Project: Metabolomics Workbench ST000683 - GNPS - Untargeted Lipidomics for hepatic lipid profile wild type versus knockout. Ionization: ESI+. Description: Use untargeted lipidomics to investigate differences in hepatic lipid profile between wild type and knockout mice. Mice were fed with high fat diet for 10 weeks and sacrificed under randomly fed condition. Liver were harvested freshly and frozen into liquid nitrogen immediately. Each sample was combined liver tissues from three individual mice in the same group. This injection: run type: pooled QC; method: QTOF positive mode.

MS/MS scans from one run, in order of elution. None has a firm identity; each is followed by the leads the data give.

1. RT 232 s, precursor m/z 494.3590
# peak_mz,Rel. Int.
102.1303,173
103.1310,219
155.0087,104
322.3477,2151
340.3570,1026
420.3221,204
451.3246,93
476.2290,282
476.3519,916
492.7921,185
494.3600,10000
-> Probably LPE O-20:1, C25H52NO6P, as [M+H]+.
Peak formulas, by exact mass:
- 322.3477 = C22H44N+ loss of C3H9O6P
- 340.3570 = C22H46NO+ loss of C3H7O5P
- 420.3221 = C22H47NO4P+ loss of C3H6O2
- 476.3519 = C25H51NO5P+ loss of H2O
- 494.3600 = precursor

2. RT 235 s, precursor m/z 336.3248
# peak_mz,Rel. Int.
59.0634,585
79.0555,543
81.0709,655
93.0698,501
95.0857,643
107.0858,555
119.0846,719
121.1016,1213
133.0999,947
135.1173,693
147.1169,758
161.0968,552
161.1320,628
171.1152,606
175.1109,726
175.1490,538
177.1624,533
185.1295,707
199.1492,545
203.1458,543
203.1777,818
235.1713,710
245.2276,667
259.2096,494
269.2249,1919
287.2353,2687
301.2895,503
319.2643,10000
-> Ion formula probably C22H42NO+. A better scan would help confirm this.

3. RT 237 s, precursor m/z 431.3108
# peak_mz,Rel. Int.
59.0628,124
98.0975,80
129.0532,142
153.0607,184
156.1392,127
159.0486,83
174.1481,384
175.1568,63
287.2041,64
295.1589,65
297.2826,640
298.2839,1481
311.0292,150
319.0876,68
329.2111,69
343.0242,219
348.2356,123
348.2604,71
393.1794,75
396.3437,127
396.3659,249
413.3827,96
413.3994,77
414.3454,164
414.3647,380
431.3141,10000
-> Ion formula probably C25H44NaO4+. This ion alone may not settle the call.

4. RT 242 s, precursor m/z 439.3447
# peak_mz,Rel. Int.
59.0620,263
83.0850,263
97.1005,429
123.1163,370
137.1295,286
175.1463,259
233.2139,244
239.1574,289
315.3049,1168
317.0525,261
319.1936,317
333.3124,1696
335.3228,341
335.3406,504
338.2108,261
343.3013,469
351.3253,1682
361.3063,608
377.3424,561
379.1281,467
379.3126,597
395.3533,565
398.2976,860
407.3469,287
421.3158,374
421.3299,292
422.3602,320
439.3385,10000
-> Ion formula probably C26H47O5+. A better scan would help confirm this.

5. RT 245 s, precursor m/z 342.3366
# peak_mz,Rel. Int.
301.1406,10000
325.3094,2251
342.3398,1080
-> Ion formula probably C21H44NO2+. Much of the strong signal is not assigned to this ion.

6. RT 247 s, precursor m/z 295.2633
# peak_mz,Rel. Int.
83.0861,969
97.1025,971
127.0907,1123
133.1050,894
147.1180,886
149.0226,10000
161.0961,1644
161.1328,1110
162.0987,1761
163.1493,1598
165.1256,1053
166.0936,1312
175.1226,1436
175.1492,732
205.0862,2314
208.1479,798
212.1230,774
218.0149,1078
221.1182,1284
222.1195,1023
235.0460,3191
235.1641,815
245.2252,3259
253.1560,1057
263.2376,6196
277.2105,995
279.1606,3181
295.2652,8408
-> Ion formula probably C19H35O2+.

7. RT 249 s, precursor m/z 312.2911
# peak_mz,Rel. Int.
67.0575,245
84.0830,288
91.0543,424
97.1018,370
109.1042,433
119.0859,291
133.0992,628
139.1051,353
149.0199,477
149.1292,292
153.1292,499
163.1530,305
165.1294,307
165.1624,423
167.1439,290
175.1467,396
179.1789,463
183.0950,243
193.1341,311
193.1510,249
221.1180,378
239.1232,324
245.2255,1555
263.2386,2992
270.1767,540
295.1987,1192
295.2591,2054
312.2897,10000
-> Ion formula probably C19H38NO2+.

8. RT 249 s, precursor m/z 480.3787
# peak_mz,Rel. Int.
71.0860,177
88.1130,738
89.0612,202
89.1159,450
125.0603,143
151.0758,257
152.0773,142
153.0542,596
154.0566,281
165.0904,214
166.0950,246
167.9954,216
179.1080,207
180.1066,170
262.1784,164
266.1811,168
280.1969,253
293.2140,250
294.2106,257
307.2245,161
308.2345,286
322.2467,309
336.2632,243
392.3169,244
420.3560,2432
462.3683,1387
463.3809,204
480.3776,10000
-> Ranked ion formulas (unconfirmed): C27H50N3O4+ (71% of fragment height). The first would be C27H49N3O4 as [M+H]+. If C27H50N3O4+: fragments: 462.3683 C27H48N3O3+, 420.3560 C25H46N3O2+, 392.3169 C24H42NO3+, 336.2632 C19H34N3O2+, 322.2467 C18H32N3O2+, 308.2345 C17H30N3O2+, 179.1080 C11H15O2+, 165.0904 C10H13O2+, 153.0542 C8H9O3+, 151.0758 C9H11O2+, 125.0603 C7H9O2+, 88.1130 C5H14N+, 71.0860 C5H11+. Losses from the precursor: H2O to 462.3683, C2H4O2 to 420.3560.
